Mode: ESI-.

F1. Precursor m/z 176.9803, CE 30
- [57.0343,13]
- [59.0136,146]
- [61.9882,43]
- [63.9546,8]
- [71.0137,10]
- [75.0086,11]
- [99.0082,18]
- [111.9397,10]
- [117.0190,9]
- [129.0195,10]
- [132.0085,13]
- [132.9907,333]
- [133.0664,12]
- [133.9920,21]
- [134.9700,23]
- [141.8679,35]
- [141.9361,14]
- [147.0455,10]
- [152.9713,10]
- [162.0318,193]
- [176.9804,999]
Mass differences fit CO2 to 132.9907. Formula: undetermined. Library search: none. Observed at 0.3 min.

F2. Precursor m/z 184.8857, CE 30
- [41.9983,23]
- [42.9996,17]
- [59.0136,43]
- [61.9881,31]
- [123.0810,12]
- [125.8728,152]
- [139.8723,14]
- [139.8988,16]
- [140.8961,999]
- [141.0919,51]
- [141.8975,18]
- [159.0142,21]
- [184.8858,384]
Likely inorganic or metal-containing ion. Observed at 0.3 min.

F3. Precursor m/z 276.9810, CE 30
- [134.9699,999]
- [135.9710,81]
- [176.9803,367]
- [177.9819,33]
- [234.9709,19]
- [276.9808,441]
Likely inorganic or metal-containing ion. Observed at 0.3 min.

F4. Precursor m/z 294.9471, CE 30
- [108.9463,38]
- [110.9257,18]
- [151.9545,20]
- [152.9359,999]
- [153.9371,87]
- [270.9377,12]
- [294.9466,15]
Likely inorganic or metal-containing ion. Observed at 0.3 min.

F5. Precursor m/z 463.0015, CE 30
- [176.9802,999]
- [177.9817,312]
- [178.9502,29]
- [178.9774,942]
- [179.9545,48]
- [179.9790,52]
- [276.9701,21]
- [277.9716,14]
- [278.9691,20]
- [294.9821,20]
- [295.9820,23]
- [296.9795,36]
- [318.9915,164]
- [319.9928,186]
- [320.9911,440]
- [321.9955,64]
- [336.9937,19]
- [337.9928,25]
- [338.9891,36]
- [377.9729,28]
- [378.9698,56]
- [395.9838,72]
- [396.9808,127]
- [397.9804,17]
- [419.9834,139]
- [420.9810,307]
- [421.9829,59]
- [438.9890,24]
Likely inorganic or metal-containing ion. Observed at 0.3 min.

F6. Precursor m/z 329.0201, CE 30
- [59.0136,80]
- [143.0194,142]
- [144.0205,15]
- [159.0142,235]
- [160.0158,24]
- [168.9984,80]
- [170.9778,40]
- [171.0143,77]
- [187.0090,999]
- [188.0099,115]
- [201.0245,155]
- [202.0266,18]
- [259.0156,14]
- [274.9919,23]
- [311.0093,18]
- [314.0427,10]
Fragments with one fitting formula: 59.0136 C2H3O2-. Formula: undetermined. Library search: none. Observed at 0.3 min.

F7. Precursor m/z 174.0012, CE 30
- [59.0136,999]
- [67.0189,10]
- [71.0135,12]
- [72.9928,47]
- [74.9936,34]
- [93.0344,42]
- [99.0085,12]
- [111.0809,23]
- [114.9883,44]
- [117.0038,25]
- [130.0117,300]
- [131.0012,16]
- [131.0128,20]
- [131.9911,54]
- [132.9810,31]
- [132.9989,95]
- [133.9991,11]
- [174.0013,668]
Mass differences fit CO2 to 130.0117. Formula: undetermined. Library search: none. Observed at 0.3 min.

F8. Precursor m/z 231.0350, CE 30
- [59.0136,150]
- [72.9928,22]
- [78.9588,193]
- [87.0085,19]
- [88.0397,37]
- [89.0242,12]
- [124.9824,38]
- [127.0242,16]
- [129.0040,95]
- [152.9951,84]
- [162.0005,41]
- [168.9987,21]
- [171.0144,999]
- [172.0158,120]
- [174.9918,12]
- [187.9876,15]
Mass differences fit C2H4O2 to 171.0144. Formula: undetermined. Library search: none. Observed at 0.3 min.

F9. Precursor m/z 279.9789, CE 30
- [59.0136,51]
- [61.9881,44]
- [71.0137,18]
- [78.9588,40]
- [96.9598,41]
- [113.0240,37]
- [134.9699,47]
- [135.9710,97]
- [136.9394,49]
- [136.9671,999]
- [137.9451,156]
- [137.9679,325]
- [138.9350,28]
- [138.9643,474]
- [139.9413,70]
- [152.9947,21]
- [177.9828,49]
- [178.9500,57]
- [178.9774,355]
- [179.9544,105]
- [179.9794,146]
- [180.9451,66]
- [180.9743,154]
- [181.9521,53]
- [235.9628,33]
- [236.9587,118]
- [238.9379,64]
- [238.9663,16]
Likely inorganic or metal-containing ion. Observed at 0.3 min.

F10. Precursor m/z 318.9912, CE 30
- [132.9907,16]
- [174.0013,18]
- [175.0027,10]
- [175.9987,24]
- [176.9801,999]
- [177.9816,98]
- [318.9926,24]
Likely inorganic or metal-containing ion. Observed at 0.3 min.

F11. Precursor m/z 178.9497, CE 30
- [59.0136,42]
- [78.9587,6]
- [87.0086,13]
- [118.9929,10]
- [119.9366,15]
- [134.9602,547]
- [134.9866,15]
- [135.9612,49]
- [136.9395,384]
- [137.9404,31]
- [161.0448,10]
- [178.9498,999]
Likely inorganic or metal-containing ion. Observed at 0.3 min.

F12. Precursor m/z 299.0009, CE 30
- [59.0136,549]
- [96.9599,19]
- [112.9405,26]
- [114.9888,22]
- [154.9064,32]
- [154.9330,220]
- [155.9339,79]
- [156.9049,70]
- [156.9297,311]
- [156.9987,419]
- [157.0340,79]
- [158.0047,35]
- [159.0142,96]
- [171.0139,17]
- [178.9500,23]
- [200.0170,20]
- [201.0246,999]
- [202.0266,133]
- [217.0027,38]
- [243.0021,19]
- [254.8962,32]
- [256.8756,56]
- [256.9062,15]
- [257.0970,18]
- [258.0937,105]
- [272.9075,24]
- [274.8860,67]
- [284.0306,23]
Mass differences fit H3PO4 to 201.0246. Fragments with one fitting formula: 59.0136 C2H3O2-. Formula: undetermined. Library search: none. Observed at 0.3 min.

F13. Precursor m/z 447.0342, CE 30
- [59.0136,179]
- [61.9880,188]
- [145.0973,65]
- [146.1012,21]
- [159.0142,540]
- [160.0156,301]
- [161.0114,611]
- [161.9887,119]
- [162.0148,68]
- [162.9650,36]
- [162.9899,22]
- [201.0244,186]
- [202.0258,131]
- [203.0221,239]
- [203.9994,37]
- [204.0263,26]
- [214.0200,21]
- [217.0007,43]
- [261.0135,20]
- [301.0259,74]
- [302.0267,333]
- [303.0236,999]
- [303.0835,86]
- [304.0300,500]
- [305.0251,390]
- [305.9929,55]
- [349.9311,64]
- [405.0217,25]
Fragments with one fitting formula: 145.0973 C6H13N2O2-, 59.0136 C2H3O2-. Formula: undetermined. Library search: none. Observed at 0.3 min.

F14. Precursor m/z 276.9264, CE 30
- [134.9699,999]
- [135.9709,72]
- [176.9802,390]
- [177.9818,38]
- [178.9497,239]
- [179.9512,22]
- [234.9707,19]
Likely inorganic or metal-containing ion. The spectrum may be mixed. Observed at 0.3 min.

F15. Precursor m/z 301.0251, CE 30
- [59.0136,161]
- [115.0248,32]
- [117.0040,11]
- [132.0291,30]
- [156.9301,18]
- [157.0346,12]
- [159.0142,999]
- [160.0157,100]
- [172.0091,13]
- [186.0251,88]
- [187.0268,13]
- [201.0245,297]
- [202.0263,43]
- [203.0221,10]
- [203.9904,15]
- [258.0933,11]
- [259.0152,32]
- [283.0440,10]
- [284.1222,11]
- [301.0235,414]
Fragments with one fitting formula: 59.0136 C2H3O2-. Formula: undetermined. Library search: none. Observed at 0.4 min.

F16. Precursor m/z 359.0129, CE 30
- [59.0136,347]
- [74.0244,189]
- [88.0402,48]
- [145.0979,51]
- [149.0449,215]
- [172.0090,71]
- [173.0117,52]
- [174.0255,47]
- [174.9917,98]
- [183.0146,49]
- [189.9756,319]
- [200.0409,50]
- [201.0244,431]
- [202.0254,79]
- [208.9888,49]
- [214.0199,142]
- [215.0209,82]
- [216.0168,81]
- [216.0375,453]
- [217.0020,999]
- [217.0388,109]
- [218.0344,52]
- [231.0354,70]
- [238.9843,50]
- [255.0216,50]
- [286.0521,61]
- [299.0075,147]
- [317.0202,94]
Fragments with one fitting formula: 149.0449 C5H9O5-, 145.0979 C6H13N2O2-, 74.0244 C2H4NO2-, 59.0136 C2H3O2-. Formula: undetermined. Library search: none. Observed at 0.4 min.

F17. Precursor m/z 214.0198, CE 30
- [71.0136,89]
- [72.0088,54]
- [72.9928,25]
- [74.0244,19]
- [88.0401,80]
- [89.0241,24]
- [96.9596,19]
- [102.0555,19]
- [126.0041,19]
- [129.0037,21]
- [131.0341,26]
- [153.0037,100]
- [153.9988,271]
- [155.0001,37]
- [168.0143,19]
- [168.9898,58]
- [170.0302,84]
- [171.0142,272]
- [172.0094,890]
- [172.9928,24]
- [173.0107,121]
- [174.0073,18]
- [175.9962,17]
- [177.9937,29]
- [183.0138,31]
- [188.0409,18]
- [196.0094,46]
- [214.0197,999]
Mass differences fit C2H2O to 172.0094, HNCO to 171.0142, C2H4O2 to 153.9988. Formula: undetermined. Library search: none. Observed at 0.4 min.

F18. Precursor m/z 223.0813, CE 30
- [59.0136,194] (C2H3O2-)
- [71.0137,14]
- [73.0292,21]
- [85.0292,54] (C4H5O2-)
- [89.0241,164] (C3H5O3-)
- [103.0399,19]
- [111.0083,13]
- [112.0397,14]
- [131.0342,47] (C5H7O4-)
- [146.9697,12]
- [148.9671,15]
- [149.0449,999] (C5H9O5-)
- [150.0483,48]
- [160.9315,11]
- [162.9477,22]
- [163.0605,76] (C6H11O5-)
- [168.0063,63]
- [180.9579,46]
- [205.0345,11]
- [205.0705,13]
- [223.0811,15] (C8H15O7- precursor)
Tentative composition C8H15O7-. Observed at 0.4 min.

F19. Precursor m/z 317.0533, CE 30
- [80.9649,61] (HO3S-)
- [89.0241,25] (C3H5O3-)
- [94.9804,17] (CH3O3S-)
- [125.0241,10]
- [129.0040,27] (CH5O7-)
- [132.0295,16]
- [148.9911,11]
- [149.0450,71] (C5H9O5-)
- [152.9857,17] (C3H5O5S-)
- [164.0382,15]
- [164.9857,37] (C4H5O5S-)
- [171.0143,10]
- [184.9939,11]
- [199.0090,76] (C4H7O9-)
- [200.0112,13]
- [200.0405,51]
- [201.0244,401] (C4H9O9-)
- [202.0247,70]
- [203.0226,31] (C4H11O7S-)
- [206.9957,11]
- [214.0565,23]
- [224.0406,24]
- [225.0065,121] (C6H9O7S-)
- [226.0563,203]
- [227.0580,75]
- [228.0737,138]
- [257.0993,21]
- [317.0532,999] (C9H17O10S- precursor)
Ion C9H17O10S-, likely [M-H]- of C9H18O10S; structure open. Observed at 0.4 min.
Candidates for C9H18O10S [M-H]-, with the chance of each: O=S(=O)(O)CC1OC(OCC(O)CO)C(O)C(O)C1O (0.22); O=S(=O)(O)CC1OC(OC(CO)CO)C(O)C(O)C1O (0.12); something else (0.66)

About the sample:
Source: Medicago sativa (alfalfa silage)
Instrument: Thermo Orbitrap Exploris 120
Run details: treatment: no inoculation (water spray control); method: negative mode; material: alfalfa silage; chromatography: Reversed phase; Phenomenex Kinetex HILIC (50 x 2.1 mm, 2.6 μm); sample source: CK Silage; factor: No inoculation
Data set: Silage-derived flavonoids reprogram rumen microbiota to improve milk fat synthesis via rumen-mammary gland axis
